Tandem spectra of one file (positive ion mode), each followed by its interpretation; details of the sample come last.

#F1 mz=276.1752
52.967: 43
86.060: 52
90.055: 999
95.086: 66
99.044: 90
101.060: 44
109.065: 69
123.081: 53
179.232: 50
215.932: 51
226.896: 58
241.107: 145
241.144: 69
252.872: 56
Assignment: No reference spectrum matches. No confident formula. Fragments with one fitting formula: 95.086 C7H11+, 90.055 C3H8NO2+, 86.060 C4H8NO+. Elutes at 2.0 min.

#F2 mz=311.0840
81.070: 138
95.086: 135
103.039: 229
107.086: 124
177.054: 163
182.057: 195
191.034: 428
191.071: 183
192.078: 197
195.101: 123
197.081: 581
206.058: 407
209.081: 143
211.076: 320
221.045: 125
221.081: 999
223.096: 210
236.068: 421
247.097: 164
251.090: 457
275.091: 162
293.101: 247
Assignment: Reads as calcium adduct ion (CaC16H17NO3+). This scan alone may not settle the call. Elutes at 2.0 min.

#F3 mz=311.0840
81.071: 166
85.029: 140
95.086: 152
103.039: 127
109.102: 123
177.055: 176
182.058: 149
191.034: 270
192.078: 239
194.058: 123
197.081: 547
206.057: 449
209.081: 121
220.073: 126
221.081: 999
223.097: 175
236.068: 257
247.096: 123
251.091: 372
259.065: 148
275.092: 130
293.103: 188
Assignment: Reads as calcium adduct ion (CaC16H17NO3+). This scan alone may not settle the call. Elutes at 2.0 min.

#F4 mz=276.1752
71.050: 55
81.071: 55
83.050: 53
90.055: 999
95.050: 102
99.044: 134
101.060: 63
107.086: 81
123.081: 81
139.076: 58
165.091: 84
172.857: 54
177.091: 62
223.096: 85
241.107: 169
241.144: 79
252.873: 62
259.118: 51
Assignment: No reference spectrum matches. No confident formula. Fragments with one fitting formula: 90.055 C3H8NO2+, 83.050 C5H7O+, 81.071 C6H9+, 71.050 C4H7O+. Elutes at 2.0 min.

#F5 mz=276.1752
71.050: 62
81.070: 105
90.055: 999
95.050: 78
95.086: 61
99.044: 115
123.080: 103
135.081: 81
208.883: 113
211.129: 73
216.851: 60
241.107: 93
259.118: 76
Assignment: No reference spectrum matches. No confident formula. Fragments with one fitting formula: 95.086 C7H11+, 90.055 C3H8NO2+, 81.070 C6H9+, 71.050 C4H7O+. Elutes at 2.0 min.

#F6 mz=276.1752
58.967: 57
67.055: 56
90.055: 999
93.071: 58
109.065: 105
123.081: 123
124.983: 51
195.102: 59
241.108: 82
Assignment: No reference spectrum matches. No confident formula. Fragments with one fitting formula: 93.071 C7H9+, 90.055 C3H8NO2+, 67.055 C5H7+. Elutes at 2.0 min.

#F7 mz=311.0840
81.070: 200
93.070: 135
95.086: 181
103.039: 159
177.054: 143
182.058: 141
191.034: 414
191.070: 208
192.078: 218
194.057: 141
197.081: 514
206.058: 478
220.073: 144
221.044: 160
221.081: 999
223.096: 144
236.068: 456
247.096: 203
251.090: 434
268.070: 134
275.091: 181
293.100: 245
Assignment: Reads as calcium adduct ion (CaC16H17NO3+). This scan alone may not settle the call. Elutes at 2.0 min.

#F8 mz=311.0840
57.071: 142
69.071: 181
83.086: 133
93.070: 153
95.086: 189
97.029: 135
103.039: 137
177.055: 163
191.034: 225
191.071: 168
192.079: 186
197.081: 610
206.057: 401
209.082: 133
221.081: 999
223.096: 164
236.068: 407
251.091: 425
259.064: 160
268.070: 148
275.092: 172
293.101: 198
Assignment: Reads as calcium adduct ion (CaC16H17NO3+). This scan alone may not settle the call. Elutes at 1.9 min.

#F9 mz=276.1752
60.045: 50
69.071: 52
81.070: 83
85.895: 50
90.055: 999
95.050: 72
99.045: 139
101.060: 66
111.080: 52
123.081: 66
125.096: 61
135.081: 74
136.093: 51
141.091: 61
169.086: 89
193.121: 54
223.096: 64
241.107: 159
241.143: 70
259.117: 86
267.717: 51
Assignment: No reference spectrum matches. No confident formula. Fragments with one fitting formula: 90.055 C3H8NO2+, 81.070 C6H9+, 69.071 C5H9+, 60.045 C2H6NO+. Elutes at 2.0 min.

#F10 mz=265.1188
55.055: 475 [C4H7+]
57.071: 546 [C4H9+]
67.055: 557 [C5H7+]
79.055: 482 [C6H7+]
81.070: 833 [C6H9+]
91.055: 473 [C7H7+ benzyl/tropylium]
93.070: 999 [C7H9+]
95.049: 731 [C6H7O+]
95.086: 711 [C7H11+]
97.065: 458 [C6H9O+]
99.044: 985 [C5H7O2+]
105.070: 536 [C8H9+]
107.086: 747 [C8H11+]
119.085: 804 [C9H11+]
121.065: 442 [C8H9O+]
131.085: 446 [C10H11+]
135.081: 548 [C9H11O+]
147.080: 500 [C10H11O+]
159.117: 536 [C12H15+]
161.096: 506 [C11H13O+]
205.122: 769
247.132: 822
Assignment: Likely Phenylacetylglutamine, NC(=O)CCC(NC(=O)Cc1ccccc1)C(=O)O (C13H16N2O4, [M+H]+). This scan alone may not settle the call. Elutes at 2.0 min.
Ranked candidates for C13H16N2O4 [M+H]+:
- Phenylacetylglutamine, NC(=O)CCC(NC(=O)Cc1ccccc1)C(=O)O 0.74
- other 0.26

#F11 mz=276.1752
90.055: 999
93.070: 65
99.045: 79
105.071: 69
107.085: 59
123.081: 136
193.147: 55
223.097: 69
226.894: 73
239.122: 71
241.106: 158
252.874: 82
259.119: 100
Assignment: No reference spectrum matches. No confident formula. Fragments with one fitting formula: 105.071 C8H9+, 93.070 C7H9+, 90.055 C3H8NO2+. Elutes at 1.9 min.

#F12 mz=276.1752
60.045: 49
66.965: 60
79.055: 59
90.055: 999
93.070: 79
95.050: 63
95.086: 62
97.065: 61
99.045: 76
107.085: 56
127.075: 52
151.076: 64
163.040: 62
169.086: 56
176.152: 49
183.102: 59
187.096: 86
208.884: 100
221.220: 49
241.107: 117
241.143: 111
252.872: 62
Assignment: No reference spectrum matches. No confident formula. Fragments with one fitting formula: 99.045 C5H7O2+, 95.086 C7H11+, 93.070 C7H9+, 90.055 C3H8NO2+, 79.055 C6H7+. Elutes at 2.0 min.

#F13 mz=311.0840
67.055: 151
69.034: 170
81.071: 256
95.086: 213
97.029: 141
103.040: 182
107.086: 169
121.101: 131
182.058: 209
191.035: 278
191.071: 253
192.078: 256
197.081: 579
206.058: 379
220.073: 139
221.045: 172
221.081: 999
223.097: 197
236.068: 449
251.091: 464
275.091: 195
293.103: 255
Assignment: Reads as calcium adduct ion (CaC16H17NO3+). This scan alone may not settle the call. Elutes at 1.9 min.

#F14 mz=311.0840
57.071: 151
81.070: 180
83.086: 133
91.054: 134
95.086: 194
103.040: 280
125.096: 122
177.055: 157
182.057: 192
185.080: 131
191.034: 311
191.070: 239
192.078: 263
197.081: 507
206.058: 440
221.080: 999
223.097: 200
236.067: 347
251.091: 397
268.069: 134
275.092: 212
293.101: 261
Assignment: Reads as calcium adduct ion (CaC16H17NO3+). This scan alone may not settle the call. Elutes at 1.9 min.

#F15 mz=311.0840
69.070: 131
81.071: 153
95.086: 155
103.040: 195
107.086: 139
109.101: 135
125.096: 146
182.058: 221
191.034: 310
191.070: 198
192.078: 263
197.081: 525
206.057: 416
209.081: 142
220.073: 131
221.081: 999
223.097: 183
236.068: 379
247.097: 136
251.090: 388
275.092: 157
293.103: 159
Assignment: Reads as calcium adduct ion (CaC16H17NO3+). This scan alone may not settle the call. Elutes at 2.0 min.

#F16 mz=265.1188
57.071: 549 [C4H9+]
67.055: 617 [C5H7+]
69.070: 467 [C5H9+]
79.055: 482 [C6H7+]
81.070: 715 [C6H9+]
91.054: 514 [C7H7+]
93.070: 892 [C7H9+]
95.050: 755 [C6H7O+]
95.086: 765 [C7H11+]
99.044: 868 [C5H7O2+]
105.070: 604 [C8H9+]
107.086: 635 [C8H11+]
109.065: 715 [C7H9O+]
119.086: 713 [C9H11+]
123.081: 542 [C8H11O+]
131.086: 460 [C10H11+]
133.101: 535 [C10H13+]
145.101: 498 [C11H13+]
147.080: 454 [C10H11O+]
187.111: 462
205.122: 659
247.133: 999
Assignment: Ion formula C13H17N2O4+; adduct and structure open. This scan alone may not settle the call. Elutes at 2.0 min.

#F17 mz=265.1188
57.071: 419 [C4H9+]
67.055: 748 [C5H7+]
69.071: 592 [C5H9+]
79.055: 564 [C6H7+]
81.071: 999 [C6H9+]
91.055: 491 [C7H7+ benzyl/tropylium]
93.070: 957 [C7H9+]
95.086: 549 [C7H11+]
99.045: 774 [C5H7O2+]
105.070: 776 [C8H9+]
107.086: 591 [C8H11+]
109.065: 766 [C7H9O+]
109.101: 425 [C8H13+]
119.086: 467 [C9H11+]
121.065: 421 [C8H9O+]
121.101: 545
131.085: 416 [C10H11+]
135.080: 554 [C9H11O+]
149.096: 499 [C10H13O+]
193.087: 433 [C11H13O3+ (loss of C2H4N2O)]
205.122: 459
247.133: 609
Assignment: Likely Phenylacetylglutamine, NC(=O)CCC(NC(=O)Cc1ccccc1)C(=O)O (C13H16N2O4, [M+H]+). Class: Carboxylic acids and derivatives. This scan alone may not settle the call. Elutes at 2.0 min.
Ranked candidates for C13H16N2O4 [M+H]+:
- Phenylacetylglutamine, NC(=O)CCC(NC(=O)Cc1ccccc1)C(=O)O 0.75
- other 0.25

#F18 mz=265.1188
55.055: 486 [C4H7+]
67.055: 496 [C5H7+]
69.071: 358 [C5H9+]
81.070: 673 [C6H9+]
85.065: 502 [C5H9O+]
91.055: 354 [C7H7+ benzyl/tropylium]
93.070: 846 [C7H9+]
95.049: 459 [C6H7O+]
95.086: 714 [C7H11+]
99.045: 999 [C5H7O2+]
105.070: 417 [C8H9+]
107.086: 421 [C8H11+]
109.065: 489 [C7H9O+]
119.086: 503 [C9H11+]
121.065: 454 [C8H9O+]
121.101: 429
123.081: 419 [C8H11O+]
135.081: 535 [C9H11O+]
145.101: 391 [C11H13+]
159.117: 515 [C12H15+]
205.123: 439
247.133: 711
Assignment: Likely Phenylacetylglutamine, NC(=O)CCC(NC(=O)Cc1ccccc1)C(=O)O (C13H16N2O4, [M+H]+). This scan alone may not settle the call. Elutes at 2.0 min.
Ranked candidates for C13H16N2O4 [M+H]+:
- Phenylacetylglutamine, NC(=O)CCC(NC(=O)Cc1ccccc1)C(=O)O 0.74
- other 0.26

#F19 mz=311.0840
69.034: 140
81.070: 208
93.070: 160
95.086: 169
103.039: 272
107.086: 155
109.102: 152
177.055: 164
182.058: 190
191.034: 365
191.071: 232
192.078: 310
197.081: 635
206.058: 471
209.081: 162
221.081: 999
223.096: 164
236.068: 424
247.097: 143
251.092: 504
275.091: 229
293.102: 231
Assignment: Reads as calcium adduct ion (CaC16H17NO3+). This scan alone may not settle the call. Elutes at 2.0 min.

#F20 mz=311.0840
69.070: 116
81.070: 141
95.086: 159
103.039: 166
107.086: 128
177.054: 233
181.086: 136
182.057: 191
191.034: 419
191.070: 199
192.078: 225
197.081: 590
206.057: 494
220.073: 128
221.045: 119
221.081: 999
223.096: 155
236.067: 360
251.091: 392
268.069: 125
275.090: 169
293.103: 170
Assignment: Reads as calcium adduct ion (CaC16H17NO3+). This scan alone may not settle the call. Elutes at 2.0 min.

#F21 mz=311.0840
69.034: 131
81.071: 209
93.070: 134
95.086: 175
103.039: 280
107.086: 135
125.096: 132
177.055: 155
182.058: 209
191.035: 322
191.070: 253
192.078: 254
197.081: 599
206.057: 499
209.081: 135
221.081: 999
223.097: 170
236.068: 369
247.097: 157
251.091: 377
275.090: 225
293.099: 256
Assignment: Reads as calcium adduct ion (CaC16H17NO3+). This scan alone may not settle the call. Elutes at 2.0 min.

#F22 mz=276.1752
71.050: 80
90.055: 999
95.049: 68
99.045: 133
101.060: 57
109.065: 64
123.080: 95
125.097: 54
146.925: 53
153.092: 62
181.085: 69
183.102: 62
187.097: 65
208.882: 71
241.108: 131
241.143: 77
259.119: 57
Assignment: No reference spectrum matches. No confident formula. Fragments with one fitting formula: 125.097 C8H13O+, 90.055 C3H8NO2+, 71.050 C4H7O+. Elutes at 2.0 min.

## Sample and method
Source given for the study: chemicals
Instrument: Q Exactive Plus
Time: 10080 min
Dose: 1 uM
Material: carnitine
Setting: Metal surface
Title: Swabbing Project Massive Documents data
Keywords: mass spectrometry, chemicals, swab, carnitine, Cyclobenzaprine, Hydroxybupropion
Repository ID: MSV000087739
